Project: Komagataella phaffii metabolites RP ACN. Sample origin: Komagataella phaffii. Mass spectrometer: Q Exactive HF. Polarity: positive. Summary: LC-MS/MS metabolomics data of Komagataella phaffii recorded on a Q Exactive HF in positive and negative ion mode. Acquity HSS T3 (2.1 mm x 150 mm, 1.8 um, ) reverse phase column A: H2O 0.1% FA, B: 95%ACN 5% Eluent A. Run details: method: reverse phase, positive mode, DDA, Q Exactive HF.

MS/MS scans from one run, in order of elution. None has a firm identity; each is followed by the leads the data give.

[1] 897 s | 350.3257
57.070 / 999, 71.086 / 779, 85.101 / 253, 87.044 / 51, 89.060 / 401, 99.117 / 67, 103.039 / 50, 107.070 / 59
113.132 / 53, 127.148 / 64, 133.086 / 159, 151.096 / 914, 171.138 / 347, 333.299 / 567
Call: [M+NH4]+ of C19H40O4; a weak lead is 2-[2-(2-tridecoxyethoxy)ethoxy]ethanol, CCCCCCCCCCCCCOCCOCCOCCO or something close to it. Likely class: Organooxygen compounds. Estimated probability 0.56.
Annotated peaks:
- 57.070 = C4H9+
- 71.086 = C5H11+
- 85.101 = C6H13+
- 87.044 = C4H7O2+
- 99.117 = C7H15+
- 103.039 = C4H7O3+
- 107.070 = C4H11O3+
- 113.132 = C8H17+
- 127.148 = C9H19+
- 151.096 = C6H15O4+
- 171.138 = C10H19O2+
- 333.299 = C19H41O4+ (NH3 lost)
Structure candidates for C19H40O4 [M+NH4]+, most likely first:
- 2-[2-(2-tridecoxyethoxy)ethoxy]ethanol, CCCCCCCCCCCCCOCCOCCOCCO 0.56
- 2-[2-[2-(11-methyldodecoxy)ethoxy]ethoxy]ethanol, CC(C)CCCCCCCCCCOCCOCCOCCO 0.07
- none of these 0.37

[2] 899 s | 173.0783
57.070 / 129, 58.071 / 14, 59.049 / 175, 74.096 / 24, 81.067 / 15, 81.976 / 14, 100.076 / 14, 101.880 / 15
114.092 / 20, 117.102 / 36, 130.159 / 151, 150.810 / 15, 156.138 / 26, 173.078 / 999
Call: Tentative composition C6H14NaO4+. Estimated probability 0.87.
Annotated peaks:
- 57.070 = C4H9+
- 59.049 = C3H7O+
- 173.078 = C6H14NaO4+ (precursor)
Structure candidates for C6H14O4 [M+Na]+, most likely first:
- Triethylene glycol, OCCOCCOCCO 0.35
- none of these 0.65

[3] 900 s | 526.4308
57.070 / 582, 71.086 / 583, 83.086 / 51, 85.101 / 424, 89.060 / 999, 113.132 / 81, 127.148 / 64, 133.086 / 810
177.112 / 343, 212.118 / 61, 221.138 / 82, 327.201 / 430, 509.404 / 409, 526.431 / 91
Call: [M+NH4]+ of C27H56O8; a weak lead is CCCCCCCCCCCCCOCCOCCOCCOCCOCCOCCOCCO or something close to it. Likely class: Organooxygen compounds. Estimated probability 0.68.
Annotated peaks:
- 57.070 = C4H9+
- 71.086 = C5H11+
- 83.086 = C6H11+
- 85.101 = C6H13+
- 113.132 = C8H17+
- 127.148 = C9H19+
- 327.201 = C14H31O8+
- 509.404 = C27H57O8+ (NH3 lost)
- 526.431 = C27H60NO8+ (precursor)
Structure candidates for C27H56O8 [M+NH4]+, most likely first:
- CCCCCCCCCCCCCOCCOCCOCCOCCOCCOCCOCCO 0.68
- CC(C)CCCCCCCCCCOCCOCCOCCOCCOCCOCCOCCO 0.04
- none of these 0.28

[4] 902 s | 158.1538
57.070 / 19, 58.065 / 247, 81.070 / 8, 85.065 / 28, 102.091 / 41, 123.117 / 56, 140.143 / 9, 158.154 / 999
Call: Tentatively 2,2,6,6-Tetramethyl-4-piperidinol, CC1(C)CC(O)CC(C)(C)N1 (C9H19NO, [M+H]+). Estimated probability 0.63.
Annotated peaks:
- 57.070 = C4H9+
- 58.065 = C3H8N+
- 85.065 = C5H9O+ (C4H11N lost)
- 102.091 = C5H12NO+ (C4H8 lost)
- 123.117 = C9H15+ (H2O + NH3 lost)
- 158.154 = C9H20NO+ (precursor)
Structure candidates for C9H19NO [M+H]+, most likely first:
- 2,2,6,6-Tetramethyl-4-piperidinol, CC1(C)CC(O)CC(C)(C)N1 0.63
- none of these 0.37

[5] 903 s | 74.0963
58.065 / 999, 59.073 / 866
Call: Ion formula C4H12N+; adduct and structure open. Likely class: Organonitrogen compounds. Estimated probability 1.00.
Annotated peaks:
- 58.065 = C3H8N+ (CH4 lost)
Structure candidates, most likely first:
- Tetramethylammonium, C[N+](C)(C)C as [M]+ 0.30
- N,N-Dimethylethylamine, CCN(C)C as [M+H]+ 0.09
- none of these 0.61

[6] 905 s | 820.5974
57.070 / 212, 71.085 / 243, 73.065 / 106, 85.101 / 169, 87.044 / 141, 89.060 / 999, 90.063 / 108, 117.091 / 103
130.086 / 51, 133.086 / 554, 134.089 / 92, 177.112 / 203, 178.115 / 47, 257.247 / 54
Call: C40H86NO15+; most likely C40H82O15 as [M+NH4]+. No structure assigned. Estimated probability 0.87.
Annotated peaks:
- 57.070 = C4H9+
- 71.085 = C5H11+
- 73.065 = C4H9O+
- 85.101 = C6H13+
- 87.044 = C4H7O2+
- 89.060 = C4H9O2+
- 117.091 = C6H13O2+
- 133.086 = C6H13O3+
- 177.112 = C8H17O4+
- 257.247 = C16H33O2+
Structure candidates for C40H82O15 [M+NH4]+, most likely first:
- CCCCCCCCCCCCOCCOCCOCCOCCOCCOCCOCCOCCOCCOCCOCCOCCOCCOCCO 0.30
- none of these 0.70

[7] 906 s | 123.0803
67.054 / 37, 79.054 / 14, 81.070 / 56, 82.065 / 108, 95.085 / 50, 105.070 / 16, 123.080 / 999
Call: C8H11O+; most likely C8H10O as [M+H]+. No structure assigned. Estimated probability 0.97.
Annotated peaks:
- 67.054 = C5H7+ (C3H4O lost)
- 79.054 = C6H7+ (C2H4O lost)
- 81.070 = C6H9+ (C2H2O lost)
- 95.085 = C7H11+ (CO lost)
- 105.070 = C8H9+ (H2O lost)
- 123.080 = C8H11O+ (precursor)
Structure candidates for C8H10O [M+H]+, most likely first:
- 1-Phenylethanol, CC(O)c1ccccc1 0.09
- 4-Ethylphenol, CCc1ccc(O)cc1 0.05
- 2,6-Xylenol, Cc1cccc(C)c1O 0.04
- 3,4-Xylenol, Cc1ccc(O)cc1C 0.04
- 2,3-dimethylphenol, Cc1cccc(O)c1C 0.04
- none of these 0.74

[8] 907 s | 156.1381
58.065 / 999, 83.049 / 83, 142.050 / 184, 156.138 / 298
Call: Likely Triacetonamine, CC1(C)CC(=O)CC(C)(C)N1 (C9H17NO, [M+H]+). Estimated probability 0.80.
Annotated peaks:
- 58.065 = C3H8N+ (C6H10O lost)
- 83.049 = C5H7O+ (C4H11N lost)
- 156.138 = C9H18NO+ (precursor)
Structure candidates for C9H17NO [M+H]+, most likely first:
- Triacetonamine, CC1(C)CC(=O)CC(C)(C)N1 0.80
- none of these 0.20

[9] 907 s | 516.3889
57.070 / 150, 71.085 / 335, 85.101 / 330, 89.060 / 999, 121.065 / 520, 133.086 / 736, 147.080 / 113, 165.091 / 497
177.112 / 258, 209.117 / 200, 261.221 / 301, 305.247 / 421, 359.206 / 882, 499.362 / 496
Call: [M+NH4]+ of C28H50O7; a weak lead is CCCCCCCCCCc1ccc(OCCOCCOCCOCCOCCOCCO)cc1 or something close to it. Estimated probability 0.52.
Annotated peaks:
- 57.070 = C4H9+
- 71.085 = C5H11+
- 85.101 = C6H13+
- 121.065 = C8H9O+
- 147.080 = C10H11O+
- 165.091 = C10H13O2+
- 209.117 = C12H17O3+
- 261.221 = C18H29O+
- 359.206 = C18H31O7+
- 499.362 = C28H51O7+ (NH3 lost)
Structure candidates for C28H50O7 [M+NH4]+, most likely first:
- CCCCCCCCCCc1ccc(OCCOCCOCCOCCOCCOCCO)cc1 0.30
- CCCCCCCC(C)(C)c1ccc(OCCOCCOCCOCCOCCOCCO)cc1 (in silico) 0.03
- none of these 0.67

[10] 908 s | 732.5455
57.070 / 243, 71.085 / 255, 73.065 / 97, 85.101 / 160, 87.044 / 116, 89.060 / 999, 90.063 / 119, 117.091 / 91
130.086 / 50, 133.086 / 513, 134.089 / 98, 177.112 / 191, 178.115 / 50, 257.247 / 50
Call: C36H78NO13+; most likely C36H74O13 as [M+NH4]+. No structure assigned. Likely class: Organooxygen compounds. Estimated probability 0.90.
Annotated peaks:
- 57.070 = C4H9+
- 71.085 = C5H11+
- 73.065 = C4H9O+
- 85.101 = C6H13+
- 87.044 = C4H7O2+
- 89.060 = C4H9O2+
- 117.091 = C6H13O2+
- 133.086 = C6H13O3+
- 177.112 = C8H17O4+
- 257.247 = C16H33O2+
Structure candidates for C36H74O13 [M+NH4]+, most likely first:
- CCCCCCCCCCCCOCCOCCOCCOCCOCCOCCOCCOCCOCCOCCOCCOCCO 0.46
- none of these 0.54

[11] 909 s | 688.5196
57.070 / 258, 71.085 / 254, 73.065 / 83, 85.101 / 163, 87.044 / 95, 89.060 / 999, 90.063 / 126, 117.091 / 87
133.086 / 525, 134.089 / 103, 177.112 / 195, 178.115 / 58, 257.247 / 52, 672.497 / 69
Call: [M+NH4]+ of C34H70O12; a weak lead is CCCCCCCCCCCCOCCOCCOCCOCCOCCOCCOCCOCCOCCOCCOCCO or something close to it. Likely class: Organooxygen compounds. Estimated probability 0.55.
Annotated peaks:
- 57.070 = C4H9+
- 71.085 = C5H11+
- 73.065 = C4H9O+
- 85.101 = C6H13+
- 87.044 = C4H7O2+
- 89.060 = C4H9O2+
- 117.091 = C6H13O2+
- 133.086 = C6H13O3+
- 177.112 = C8H17O4+
- 257.247 = C16H33O2+
Structure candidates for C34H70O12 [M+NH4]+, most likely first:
- CCCCCCCCCCCCOCCOCCOCCOCCOCCOCCOCCOCCOCCOCCOCCO 0.55
- none of these 0.45

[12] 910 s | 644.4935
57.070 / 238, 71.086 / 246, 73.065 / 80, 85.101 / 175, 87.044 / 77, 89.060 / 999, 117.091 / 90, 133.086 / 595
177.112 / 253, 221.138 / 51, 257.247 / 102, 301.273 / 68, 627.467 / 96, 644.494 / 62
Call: [M+NH4]+ of C32H66O11; a weak lead is CCCCCCCCCCCCOCCOCCOCCOCCOCCOCCOCCOCCOCCOCCO or something close to it. Estimated probability 0.53.
Annotated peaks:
- 57.070 = C4H9+
- 71.086 = C5H11+
- 73.065 = C4H9O+
- 85.101 = C6H13+
- 87.044 = C4H7O2+
- 89.060 = C4H9O2+
- 117.091 = C6H13O2+
- 133.086 = C6H13O3+
- 177.112 = C8H17O4+
- 221.138 = C10H21O5+
- 257.247 = C16H33O2+
- 301.273 = C18H37O3+
- 627.467 = C32H67O11+ (NH3 lost)
- 644.494 = C32H70NO11+ (precursor)
Structure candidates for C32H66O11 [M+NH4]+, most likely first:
- CCCCCCCCCCCCOCCOCCOCCOCCOCCOCCOCCOCCOCCOCCO 0.53
- none of these 0.47

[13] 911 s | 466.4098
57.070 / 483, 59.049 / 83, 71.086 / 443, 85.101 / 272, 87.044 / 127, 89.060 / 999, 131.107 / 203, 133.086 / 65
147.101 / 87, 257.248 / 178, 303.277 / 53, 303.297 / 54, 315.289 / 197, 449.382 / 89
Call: C25H56NO6+; most likely C25H52O6 as [M+NH4]+. No structure assigned. Likely class: Organooxygen compounds. Estimated probability 0.89.
Annotated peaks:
- 57.070 = C4H9+
- 59.049 = C3H7O+
- 71.086 = C5H11+
- 85.101 = C6H13+
- 87.044 = C4H7O2+
- 131.107 = C7H15O2+
- 147.101 = C7H15O3+
- 449.382 = C25H53O6+ (NH3 lost)
Structure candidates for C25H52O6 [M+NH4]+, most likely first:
- CCCCCCCCCCCCCCCOCCOCCOCCOCCOCCO 0.12
- CCCCCCCCCCCCCOCC(C)OCC(C)OCCOCCOCCO 0.05
- none of these 0.83

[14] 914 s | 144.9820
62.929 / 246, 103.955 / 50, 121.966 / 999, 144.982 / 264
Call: Reads as inorganic or metal-containing ion. Estimated probability 0.80.

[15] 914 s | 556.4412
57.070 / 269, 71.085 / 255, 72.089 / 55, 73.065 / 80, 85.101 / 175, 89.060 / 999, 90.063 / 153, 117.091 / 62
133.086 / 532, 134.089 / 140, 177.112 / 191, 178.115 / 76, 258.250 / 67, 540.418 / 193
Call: Likely Octaethylene glycol monododecyl ether, CCCCCCCCCCCCOCCOCCOCCOCCOCCOCCOCCOCCO or a close isomer (C28H58O9, [M+NH4]+). Estimated probability 0.72.
Annotated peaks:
- 57.070 = C4H9+
- 71.085 = C5H11+
- 73.065 = C4H9O+
- 85.101 = C6H13+
- 89.060 = C4H9O2+
- 117.091 = C6H13O2+
- 133.086 = C6H13O3+
- 177.112 = C8H17O4+
Structure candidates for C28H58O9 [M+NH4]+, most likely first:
- Octaethylene glycol monododecyl ether, CCCCCCCCCCCCOCCOCCOCCOCCOCCOCCOCCOCCO 0.72
- none of these 0.28

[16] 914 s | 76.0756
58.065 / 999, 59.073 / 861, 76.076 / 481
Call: Likely Trimethylamine N-oxide, C[N+](C)(C)[O-] or a close isomer (C3H9NO, [M+H]+). Estimated probability 0.70.
Annotated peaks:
- 58.065 = C3H8N+ (H2O lost)
- 76.076 = C3H10NO+ (precursor)
Structure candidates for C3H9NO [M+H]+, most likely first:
- Trimethylamine N-oxide, C[N+](C)(C)[O-] 0.38
- none of these 0.62

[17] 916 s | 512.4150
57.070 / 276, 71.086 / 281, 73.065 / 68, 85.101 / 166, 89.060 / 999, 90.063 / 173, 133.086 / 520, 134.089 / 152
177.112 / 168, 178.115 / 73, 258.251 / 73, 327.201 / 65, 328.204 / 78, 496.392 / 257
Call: [M+NH4]+ of C26H54O8; a weak lead is Dodecylheptaglycol, CCCCCCCCCCCCOCCOCCOCCOCCOCCOCCOCCO or something close to it. Likely class: Organooxygen compounds. Estimated probability 0.52.
Annotated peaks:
- 57.070 = C4H9+
- 71.086 = C5H11+
- 73.065 = C4H9O+
- 85.101 = C6H13+
- 89.060 = C4H9O2+
- 133.086 = C6H13O3+
- 177.112 = C8H17O4+
- 327.201 = C14H31O8+
Structure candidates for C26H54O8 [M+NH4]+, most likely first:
- Dodecylheptaglycol, CCCCCCCCCCCCOCCOCCOCCOCCOCCOCCOCCO 0.52
- none of these 0.48

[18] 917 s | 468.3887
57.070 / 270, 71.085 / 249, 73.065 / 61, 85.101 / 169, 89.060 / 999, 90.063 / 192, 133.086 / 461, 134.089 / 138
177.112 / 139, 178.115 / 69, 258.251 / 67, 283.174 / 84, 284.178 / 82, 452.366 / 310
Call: [M+NH4]+ of C24H50O7; a weak lead is Hexaethylene glycol monododecyl ether, CCCCCCCCCCCCOCCOCCOCCOCCOCCOCCO or something close to it. Likely class: Organooxygen compounds. Estimated probability 0.54.
Annotated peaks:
- 57.070 = C4H9+
- 71.085 = C5H11+
- 73.065 = C4H9O+
- 85.101 = C6H13+
- 283.174 = C12H27O7+
Structure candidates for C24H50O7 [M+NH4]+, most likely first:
- Hexaethylene glycol monododecyl ether, CCCCCCCCCCCCOCCOCCOCCOCCOCCOCCO 0.54
- none of these 0.46

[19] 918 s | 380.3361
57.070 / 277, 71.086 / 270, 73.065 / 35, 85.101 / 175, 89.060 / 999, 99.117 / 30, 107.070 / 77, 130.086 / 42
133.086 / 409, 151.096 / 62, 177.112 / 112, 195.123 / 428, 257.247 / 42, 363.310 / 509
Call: Likely 3,6,9,12-Tetraoxatetracosan-1-ol, CCCCCCCCCCCCOCCOCCOCCOCCO or a close isomer (C20H42O5, [M+NH4]+). Likely class: Organooxygen compounds. Estimated probability 0.81.
Annotated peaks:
- 57.070 = C4H9+
- 71.086 = C5H11+
- 85.101 = C6H13+
- 107.070 = C4H11O3+
- 151.096 = C6H15O4+
- 195.123 = C8H19O5+
- 363.310 = C20H43O5+ (NH3 lost)
Structure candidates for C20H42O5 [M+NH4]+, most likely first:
- 3,6,9,12-Tetraoxatetracosan-1-ol, CCCCCCCCCCCCOCCOCCOCCOCCO 0.81
- 2-[2-[2-[2-(3-methylundecoxy)ethoxy]ethoxy]ethoxy]ethanol, CCCCCCCCC(C)CCOCCOCCOCCOCCO 0.06
- none of these 0.13

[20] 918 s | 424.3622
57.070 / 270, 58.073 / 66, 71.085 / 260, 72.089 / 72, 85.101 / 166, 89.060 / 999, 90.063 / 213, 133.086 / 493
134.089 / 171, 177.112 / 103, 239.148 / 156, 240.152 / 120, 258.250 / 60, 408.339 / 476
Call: [M+NH4]+ of C22H46O6; a weak lead is Laureth-5, CCCCCCCCCCCCOCCOCCOCCOCCOCCO or something close to it. Likely class: Organooxygen compounds. Estimated probability 0.66.
Annotated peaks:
- 57.070 = C4H9+
- 71.085 = C5H11+
- 85.101 = C6H13+
- 239.148 = C10H23O6+
Structure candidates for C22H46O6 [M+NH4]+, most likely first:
- Laureth-5, CCCCCCCCCCCCOCCOCCOCCOCCOCCO 0.66
- CCCCCC(C)CCCCCOCCOCCOCCOCCOCCO 0.07
- CCCCCCCCC(C)CCOCCOCCOCCOCCOCCO 0.06
- CCCCCCC(C)CCCCOCCOCCOCCOCCOCCO 0.03
- none of these 0.18

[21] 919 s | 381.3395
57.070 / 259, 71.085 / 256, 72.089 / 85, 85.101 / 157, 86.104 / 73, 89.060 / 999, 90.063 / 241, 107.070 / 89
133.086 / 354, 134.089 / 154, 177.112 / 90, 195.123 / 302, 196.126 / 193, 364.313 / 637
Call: Likely 3,6,9,12-Tetraoxatetracosan-1-ol, CCCCCCCCCCCCOCCOCCOCCOCCO or a close isomer (C20H42O5, [M+NH4]+). Likely class: Organooxygen compounds. What was isolated is the M+1 isotope of that ion. Estimated probability 0.73.

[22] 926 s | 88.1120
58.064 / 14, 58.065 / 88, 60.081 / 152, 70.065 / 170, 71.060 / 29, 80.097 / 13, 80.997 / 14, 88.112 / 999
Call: C5H14N+; most likely C5H13N as [M+H]+. No structure assigned. Likely class: Organonitrogen compounds. Estimated probability 0.83.
Annotated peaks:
- 58.065 = C3H8N+ (C2H6 lost)
- 60.081 = C3H10N+ (C2H4 lost)
- 88.112 = C5H14N+ (precursor)
Structure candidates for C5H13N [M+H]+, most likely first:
- Isoamylamine, CC(C)CCN 0.16
- Pentylamine, CCCCCN 0.16
- N-ethylpropan-1-amine, CCCNCC 0.07
- N-ethylpropan-2-amine, CCNC(C)C 0.07
- N,N-dimethylpropan-1-amine, CCCN(C)C 0.06
- none of these 0.48

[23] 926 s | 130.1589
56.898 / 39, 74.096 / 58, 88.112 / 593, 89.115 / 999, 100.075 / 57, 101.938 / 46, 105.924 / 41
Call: Ion formula C8H20N+; adduct and structure open. Much of the strong signal is not assigned to this ion.

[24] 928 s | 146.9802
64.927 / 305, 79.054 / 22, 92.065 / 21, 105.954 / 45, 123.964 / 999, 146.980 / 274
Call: Likely magnesium adduct ion: MgC2H4N2O2Cl+. Estimated probability 0.69.

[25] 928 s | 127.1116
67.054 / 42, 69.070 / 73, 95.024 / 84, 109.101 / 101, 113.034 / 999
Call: Tentative composition C8H15O+. This spectrum alone may not be enough to confirm it. Much of the strong signal is not assigned to this ion.

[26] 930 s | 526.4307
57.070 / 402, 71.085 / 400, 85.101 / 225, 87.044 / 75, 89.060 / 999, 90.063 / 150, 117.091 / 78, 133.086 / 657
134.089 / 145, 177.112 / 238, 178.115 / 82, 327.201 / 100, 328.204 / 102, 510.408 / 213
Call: [M+NH4]+ of C27H56O8; a weak lead is CCCCCCCCCCCCCOCCOCCOCCOCCOCCOCCOCCO or something close to it. Likely class: Organooxygen compounds. Estimated probability 0.66.
Annotated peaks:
- 57.070 = C4H9+
- 71.085 = C5H11+
- 85.101 = C6H13+
- 87.044 = C4H7O2+
- 117.091 = C6H13O2+
- 327.201 = C14H31O8+
Structure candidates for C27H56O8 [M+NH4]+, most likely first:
- CCCCCCCCCCCCCOCCOCCOCCOCCOCCOCCOCCO 0.66
- CC(C)CCCCCCCCCCOCCOCCOCCOCCOCCOCCOCCO 0.04
- none of these 0.30

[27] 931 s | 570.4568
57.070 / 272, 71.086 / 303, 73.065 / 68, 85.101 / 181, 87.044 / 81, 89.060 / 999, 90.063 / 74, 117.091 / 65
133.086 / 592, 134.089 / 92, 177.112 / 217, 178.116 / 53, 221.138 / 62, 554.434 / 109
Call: [M+NH4]+ of C29H60O9; a weak lead is CCCCCCCCCCCCCOCCOCCOCCOCCOCCOCCOCCOCCO or something close to it. Likely class: Organooxygen compounds. Estimated probability 0.52.
Annotated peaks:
- 57.070 = C4H9+
- 71.086 = C5H11+
- 73.065 = C4H9O+
- 85.101 = C6H13+
- 87.044 = C4H7O2+
- 89.060 = C4H9O2+
- 117.091 = C6H13O2+
- 133.086 = C6H13O3+
- 177.112 = C8H17O4+
- 221.138 = C10H21O5+
Structure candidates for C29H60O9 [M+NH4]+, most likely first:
- CCCCCCCCCCCCCOCCOCCOCCOCCOCCOCCOCCOCCO 0.41
- CC(C)CCCCCCCCCCOCCOCCOCCOCCOCCOCCOCCOCCO 0.10
- none of these 0.49

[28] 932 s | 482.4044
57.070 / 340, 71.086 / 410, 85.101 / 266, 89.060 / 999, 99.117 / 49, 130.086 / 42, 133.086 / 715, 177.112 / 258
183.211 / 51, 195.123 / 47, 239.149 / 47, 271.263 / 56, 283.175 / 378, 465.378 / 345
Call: C25H56NO7+; most likely C25H52O7 as [M+NH4]+. No structure assigned. Likely class: Organooxygen compounds. Estimated probability 0.85.
Annotated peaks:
- 57.070 = C4H9+
- 71.086 = C5H11+
- 85.101 = C6H13+
- 99.117 = C7H15+
- 183.211 = C13H27+
- 195.123 = C8H19O5+
- 239.149 = C10H23O6+
- 283.175 = C12H27O7+
- 465.378 = C25H53O7+ (NH3 lost)
Structure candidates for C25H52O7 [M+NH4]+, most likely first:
- CCCCCCCCCCCCCOCCOCCOCCOCCOCCOCCO 0.28
- CCCCCCCCCCCC(C)OCCOCCOCCOCCOCCOCCO (in silico) 0.06
- none of these 0.66

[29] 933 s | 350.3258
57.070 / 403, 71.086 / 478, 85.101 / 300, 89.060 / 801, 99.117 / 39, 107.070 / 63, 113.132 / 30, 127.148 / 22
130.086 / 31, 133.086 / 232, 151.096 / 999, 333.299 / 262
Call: [M+NH4]+ of C19H40O4; a weak lead is 2-[2-(2-tridecoxyethoxy)ethoxy]ethanol, CCCCCCCCCCCCCOCCOCCOCCO or something close to it. Likely class: Organooxygen compounds. Estimated probability 0.59.
Annotated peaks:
- 57.070 = C4H9+
- 71.086 = C5H11+
- 85.101 = C6H13+
- 107.070 = C4H11O3+
- 151.096 = C6H15O4+
- 333.299 = C19H41O4+ (NH3 lost)
Structure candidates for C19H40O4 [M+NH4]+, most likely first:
- 2-[2-(2-tridecoxyethoxy)ethoxy]ethanol, CCCCCCCCCCCCCOCCOCCOCCO 0.59
- 2-[2-[2-(11-methyldodecoxy)ethoxy]ethoxy]ethanol, CC(C)CCCCCCCCCCOCCOCCOCCO 0.07
- none of these 0.34
